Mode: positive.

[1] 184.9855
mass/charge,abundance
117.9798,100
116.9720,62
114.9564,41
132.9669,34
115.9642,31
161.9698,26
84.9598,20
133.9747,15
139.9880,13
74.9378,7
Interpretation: Reads as inorganic or metal-containing ion. Estimated probability 0.80. Retention time: 437 s.

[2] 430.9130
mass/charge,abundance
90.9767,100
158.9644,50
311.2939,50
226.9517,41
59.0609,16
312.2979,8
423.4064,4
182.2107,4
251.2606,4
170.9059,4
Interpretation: Reads as salt cluster ion (C6H6O12Na7+). Estimated probability 0.84. Retention time: 437 s.

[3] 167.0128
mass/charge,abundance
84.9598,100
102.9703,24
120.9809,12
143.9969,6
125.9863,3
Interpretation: Reads as inorganic or metal-containing ion. Estimated probability 0.80. Retention time: 438 s.

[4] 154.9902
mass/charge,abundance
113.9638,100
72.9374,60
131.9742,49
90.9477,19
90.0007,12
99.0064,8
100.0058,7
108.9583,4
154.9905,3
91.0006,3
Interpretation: Reads as inorganic or metal-containing ion. Estimated probability 0.80. Retention time: 439 s.

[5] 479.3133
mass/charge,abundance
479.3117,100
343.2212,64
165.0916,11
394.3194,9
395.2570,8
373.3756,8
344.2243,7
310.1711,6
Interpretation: Best ion formula, uncertain: C29H44NaO4+. A better scan would help confirm this. Retention time: 439 s.

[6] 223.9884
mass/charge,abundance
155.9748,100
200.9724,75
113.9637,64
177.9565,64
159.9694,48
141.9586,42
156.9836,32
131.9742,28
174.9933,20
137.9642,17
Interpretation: Reads as inorganic or metal-containing ion. Estimated probability 0.80. Retention time: 441 s.

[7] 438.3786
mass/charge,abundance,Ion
89.0597,100,
133.0861,65,
239.1485,45,C10H23O6+
140.0681,25,
148.0606,13,
149.0960,12,C10H13O+
95.0856,11,C7H11+
130.0498,9,
69.0706,8,C5H9+
57.0703,8,C4H9+
Interpretation: C23H52NO6+; most likely C23H48O6 as [M+NH4]+. No structure assigned. Class: Organooxygen compounds. A better scan would help confirm this. Estimated probability 0.92. Retention time: 443 s.
Structure candidates for C23H48O6 [M+NH4]+, most likely first: 2-[2-[2-[2-(2-tridecoxyethoxy)ethoxy]ethoxy]ethoxy]ethanol, CCCCCCCCCCCCCOCCOCCOCCOCCOCCO: 0.30; not listed: 0.70

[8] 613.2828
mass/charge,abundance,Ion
462.2677,100,
337.2516,41,
126.0223,26,C2H8NO3S+
480.2773,25,
319.2422,24,
498.2894,10,
463.2734,6,
267.1902,6,C15H27N2S+
159.1180,6,
108.0787,5,
Interpretation: The ion is C26H49N2O10S2+. Class: Steroids and steroid derivatives. Estimated probability 0.99. Retention time: 444 s.

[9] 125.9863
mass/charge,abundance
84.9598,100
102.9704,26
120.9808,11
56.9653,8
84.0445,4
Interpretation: Reads as calcium adduct ion (CaC3H4NO2+). Estimated probability 0.65. Retention time: 445 s.

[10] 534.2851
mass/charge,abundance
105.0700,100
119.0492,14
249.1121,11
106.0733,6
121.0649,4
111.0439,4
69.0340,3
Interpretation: Candidate ion formulas, none certain: C32H40NO6+ (92% of fragment height). If C32H40NO6+: fragments: 249.1121 C14H17O4+, 119.0492 C8H7O+, 105.0700 C8H9+. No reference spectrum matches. Retention time: 446 s.

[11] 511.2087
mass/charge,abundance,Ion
511.2090,100,C30H32NaO6+ precursor
142.0265,95,C6H6O4+•
369.3518,15,
90.9766,13,
317.2067,7,
147.1165,7,C11H15+
109.1012,5,C8H13+
135.1171,5,C10H15+
161.1326,5,C12H17+
121.1014,5,C9H13+
Interpretation: Best ion formula, uncertain: C30H32NaO6+. A better scan would help confirm this. Estimated probability 0.87. Retention time: 446 s.

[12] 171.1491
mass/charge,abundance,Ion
171.1495,100,C9H19N2O+ precursor
89.0710,73,C3H9N2O+
88.9527,61,
72.0447,56,C3H6NO+
148.9769,36,
100.1122,25,C6H14N+
130.9666,22,
106.9633,16,
130.0614,15,
83.0857,15,C6H11+
Interpretation: C9H19N2O+; most likely C9H18N2O as [M+H]+. No structure assigned. Estimated probability 0.89. Retention time: 451 s.
Structure candidates for C9H18N2O [M+H]+, most likely first: 3-Cyclohexyl-1,1-dimethylurea, CN(C)C(=O)NC1CCCCC1: 0.32; 1-Cyclohexyl-3-ethylurea, CCNC(=O)NC1CCCCC1: 0.04; not listed: 0.64

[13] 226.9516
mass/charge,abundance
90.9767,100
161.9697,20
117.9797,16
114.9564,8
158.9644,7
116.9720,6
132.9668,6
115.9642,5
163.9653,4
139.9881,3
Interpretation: Reads as inorganic or metal-containing ion. Estimated probability 0.80. Retention time: 454 s.

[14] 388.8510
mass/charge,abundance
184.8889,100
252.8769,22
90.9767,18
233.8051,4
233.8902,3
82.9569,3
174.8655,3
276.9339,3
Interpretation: Reads as inorganic or metal-containing ion. Estimated probability 0.80. Retention time: 455 s.

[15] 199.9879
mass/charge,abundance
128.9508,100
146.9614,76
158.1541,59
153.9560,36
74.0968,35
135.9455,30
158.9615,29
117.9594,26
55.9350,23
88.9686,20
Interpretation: Reads as inorganic or metal-containing ion. Estimated probability 0.80. Retention time: 456 s.

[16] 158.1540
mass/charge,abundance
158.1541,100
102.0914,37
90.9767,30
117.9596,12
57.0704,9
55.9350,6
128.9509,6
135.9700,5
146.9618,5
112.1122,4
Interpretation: Best ion formula, uncertain: C9H20NO+. A better scan would help confirm this. Retention time: 457 s.

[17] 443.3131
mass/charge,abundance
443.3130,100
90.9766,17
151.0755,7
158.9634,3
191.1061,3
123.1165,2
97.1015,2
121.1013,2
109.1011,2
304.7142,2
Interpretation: Best ion formula, uncertain: C26H44NaO4+. This ion alone may not settle the call. Retention time: 461 s.

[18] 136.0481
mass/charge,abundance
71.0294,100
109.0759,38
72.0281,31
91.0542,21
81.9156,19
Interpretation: Best ion formula, uncertain: C4H7N3NaO+. This ion alone may not settle the call. Retention time: 461 s.

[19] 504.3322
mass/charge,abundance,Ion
197.0809,100,C10H13O4+
81.0700,14,C6H9+
95.0856,13,C7H11+
109.1011,12,C8H13+
123.1169,11,C9H15+
237.1132,6,C13H17O4+
93.0699,4,C7H9+
219.1031,4,
135.1168,4,C10H15+
121.1014,4,C9H13+
Interpretation: C29H46NO6+; most likely C29H42O6 as [M+NH4]+. No structure assigned. Estimated probability 0.87. Retention time: 461 s.

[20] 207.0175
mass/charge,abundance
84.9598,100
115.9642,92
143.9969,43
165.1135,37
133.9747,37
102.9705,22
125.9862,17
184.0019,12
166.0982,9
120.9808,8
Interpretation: Reads as inorganic or metal-containing ion. A better scan would help confirm this. Estimated probability 0.78. Retention time: 462 s.

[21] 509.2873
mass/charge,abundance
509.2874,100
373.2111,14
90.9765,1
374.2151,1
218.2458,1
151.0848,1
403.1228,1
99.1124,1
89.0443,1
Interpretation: The ion is C29H42NaO6+. This ion alone may not settle the call. Retention time: 462 s.

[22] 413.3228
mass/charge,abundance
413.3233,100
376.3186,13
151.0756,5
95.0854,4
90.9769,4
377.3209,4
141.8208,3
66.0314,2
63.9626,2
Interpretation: Best ion formula, uncertain: C22H46NaO5+. This ion alone may not settle the call. Retention time: 463 s.

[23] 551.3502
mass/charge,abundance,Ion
136.0428,100,C4H10NO2S+
74.0603,30,C3H8NO+
144.0656,21,C6H10NO3+
116.0705,15,C5H10NO2+
81.0702,14,C6H9+
95.0857,13,C7H11+
119.0163,13,C4H7O2S+
149.1325,12,C11H17+
107.0853,6,C8H11+
109.1013,6,C8H13+
Interpretation: Best ion formula, uncertain: C30H51N2O5S+. Estimated probability 0.66. Retention time: 463 s.

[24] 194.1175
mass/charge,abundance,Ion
194.1177,100,C11H16NO2+ precursor
135.0441,58,C8H7O2+
58.0656,19,C3H8N+
107.0492,3,C7H7O+
Interpretation: [M]+ of C11H16NO2; best candidate, uncertain: (4-carboxyphenyl)methyl-trimethylazanium, C[N+](C)(C)Cc1ccc(C(=O)O)cc1. Estimated probability 0.58. Retention time: 464 s.
Structure candidates for C11H16NO2 [M]+, most likely first: (4-carboxyphenyl)methyl-trimethylazanium, C[N+](C)(C)Cc1ccc(C(=O)O)cc1: 0.58; (3-carboxyphenyl)methyl-trimethylazanium, C[N+](C)(C)Cc1cccc(C(=O)O)c1: 0.06; not listed: 0.36

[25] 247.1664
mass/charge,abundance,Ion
124.0870,100,C6H10N3+
107.9672,6,
242.7786,4,
88.0752,3,
Interpretation: The ion is C12H19N6+. A better scan would help confirm this. Estimated probability 0.91. Retention time: 465 s.

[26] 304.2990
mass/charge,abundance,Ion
304.2994,100,C21H38N+ precursor
80.0497,21,C5H6N+
90.9767,15,
180.1023,7,
121.1012,6,C9H13+
93.0700,6,C7H9+
81.0700,5,C6H9+
107.0854,4,C8H11+
95.0858,2,C7H11+
135.1168,2,C10H15+
Interpretation: [M]+ of C21H38N; probably Cetylpyridinium, CCCCCCCCCCCCCCCC[n+]1ccccc1 or a near isomer. Class: Pyridines and derivatives. A better scan would help confirm this. Estimated probability 0.81. Retention time: 466 s.
Structure candidates for C21H38N [M]+, most likely first: Cetylpyridinium, CCCCCCCCCCCCCCCC[n+]1ccccc1: 0.81; not listed: 0.19

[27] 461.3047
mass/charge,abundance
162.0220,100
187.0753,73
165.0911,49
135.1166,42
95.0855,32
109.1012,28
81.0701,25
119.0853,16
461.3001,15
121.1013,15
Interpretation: Fragments with one fitting formula: 135.1166 C10H15+, 121.1013 C9H13+, 119.0853 C9H11+, 109.1012 C8H13+, 95.0855 C7H11+, 81.0701 C6H9+. Candidate ion formulas, none certain: C23H45N2O5S+ (100% of fragment height). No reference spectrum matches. Retention time: 467 s.

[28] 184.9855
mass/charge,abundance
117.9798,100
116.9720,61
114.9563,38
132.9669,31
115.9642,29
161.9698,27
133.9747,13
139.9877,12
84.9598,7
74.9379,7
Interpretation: Reads as inorganic or metal-containing ion. Estimated probability 0.80. Retention time: 468 s.

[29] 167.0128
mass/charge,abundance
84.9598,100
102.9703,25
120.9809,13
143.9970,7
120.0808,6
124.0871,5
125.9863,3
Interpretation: Reads as inorganic or metal-containing ion. Estimated probability 0.80. Retention time: 469 s.

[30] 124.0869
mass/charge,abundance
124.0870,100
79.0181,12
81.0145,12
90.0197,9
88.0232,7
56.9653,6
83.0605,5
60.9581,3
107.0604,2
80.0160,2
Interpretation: The ion is C6H10N3+. Retention time: 469 s.

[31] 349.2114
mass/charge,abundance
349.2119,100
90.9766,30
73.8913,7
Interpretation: Best ion formula, uncertain: C19H29N2O4+. A better scan would help confirm this. Retention time: 469 s.

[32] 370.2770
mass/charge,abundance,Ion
134.0635,100,C5H12NOS+
86.0601,31,C4H8NO+
184.8889,16,
117.0367,14,C5H9OS+
322.2753,8,C20H36NO2+
69.0702,5,C5H9+
81.0697,5,C6H9+
124.0866,5,
95.0854,4,C7H11+
116.0526,4,C5H10NS+
Interpretation: Best ion formula, uncertain: C21H40NO2S+. This ion alone may not settle the call. Estimated probability 0.65. Retention time: 469 s.

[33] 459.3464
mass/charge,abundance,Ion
165.0911,100,C10H13O2+
162.0222,68,
205.1217,14,C13H17O2+
191.1066,11,C12H15O2+
81.0701,11,C6H9+
123.1168,11,C9H15+
149.0963,11,C10H13O+
95.0856,11,C7H11+
130.0502,10,
149.1325,9,C11H17+
Interpretation: C29H47O4+; most likely C29H46O4 as [M+H]+. No structure assigned. Class: Prenol lipids. Estimated probability 0.70. Retention time: 469 s.
Structure candidates for C29H46O4 [M+H]+, most likely first: CC(=CCCC(C)CCCC(C)CCCC1(C)CCc2c(C)c(O)c(C)c(C)c2O1)C(=O)O (in silico): 0.14; Cc1c(C)c2c(c(C=O)c1O)CCC(C)(C(=O)CCC(C)CCCC(C)CCCC(C)C)O2: 0.10; not listed: 0.76

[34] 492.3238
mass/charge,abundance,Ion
363.1729,100,C20H28O4P+
307.1087,53,C16H20O4P+
251.0472,46,C12H12O4P+
419.2353,43,C24H36O4P+
57.0704,19,C4H9+
75.0266,9,
475.2966,8,C28H44O4P+
364.1771,6,
313.1081,5,
109.1014,5,C8H13+
Interpretation: [M+NH4]+ of C28H43O4P; best candidate, uncertain: bis(2,4-ditert-butylphenyl) hydrogen phosphate, CC(C)(C)c1ccc(OP(=O)(O)Oc2ccc(C(C)(C)C)cc2C(C)(C)C)c(C(C)(C)C)c1. Class: Organic phosphoric acids and derivatives. Estimated probability 0.63. Retention time: 471 s.
Structure candidates for C28H43O4P [M+NH4]+, most likely first: bis(2,4-ditert-butylphenyl) hydrogen phosphate, CC(C)(C)c1ccc(OP(=O)(O)Oc2ccc(C(C)(C)C)cc2C(C)(C)C)c(C(C)(C)C)c1: 0.63; bis(2,6-ditert-butylphenyl) hydrogen phosphate, CC(C)(C)c1cccc(C(C)(C)C)c1OP(=O)(O)Oc1c(C(C)(C)C)cccc1C(C)(C)C: 0.04; bis(3,5-ditert-butylphenyl) hydrogen phosphate, CC(C)(C)c1cc(OP(=O)(O)Oc2cc(C(C)(C)C)cc(C(C)(C)C)c2)cc(C(C)(C)C)c1: 0.03; not listed: 0.30
